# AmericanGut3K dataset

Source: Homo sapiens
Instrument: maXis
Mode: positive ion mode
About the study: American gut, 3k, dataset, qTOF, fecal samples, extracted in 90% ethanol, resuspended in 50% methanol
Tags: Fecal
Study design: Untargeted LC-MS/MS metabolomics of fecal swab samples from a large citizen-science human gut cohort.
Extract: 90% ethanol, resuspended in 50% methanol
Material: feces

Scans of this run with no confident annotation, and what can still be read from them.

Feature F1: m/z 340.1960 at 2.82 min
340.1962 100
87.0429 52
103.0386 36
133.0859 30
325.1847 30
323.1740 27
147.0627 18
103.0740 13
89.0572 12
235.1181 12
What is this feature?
Composition C14H30NO8+; not identified further. This scan alone may not settle the call. Estimated probability 0.90.
Assigned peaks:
- m/z 87.0429 C4H7O2+
- m/z 103.0386 C4H7O3+
- m/z 133.0859 C6H13O3+
- m/z 235.1181 C10H19O6+
- m/z 340.1962 C14H30NO8+ (precursor)

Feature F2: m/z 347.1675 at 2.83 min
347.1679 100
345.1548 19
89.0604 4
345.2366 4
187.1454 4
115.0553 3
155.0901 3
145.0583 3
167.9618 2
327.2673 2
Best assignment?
Ion formula probably C14H28NaO8+. Another ion of the same compound would help confirm this.

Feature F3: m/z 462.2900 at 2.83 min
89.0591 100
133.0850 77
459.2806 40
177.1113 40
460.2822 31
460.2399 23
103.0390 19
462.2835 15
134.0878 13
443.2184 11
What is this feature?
Ion C19H44NO11+, likely [M+NH4]+ of C19H40O11; structure open. This scan alone may not settle the call. Estimated probability 0.87.
Assigned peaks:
- m/z 89.0591 C4H9O2+
- m/z 103.0390 C4H7O3+
- m/z 133.0850 C6H13O3+
Ranked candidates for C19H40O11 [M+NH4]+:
- 0.23 OCCOCCOCCOCCOCCOCCOCCOCCOCCOCO
- 0.03 COC(O)COCCOCCOCCOCCOCCOCCOCCOCCO
- 0.74 none of these
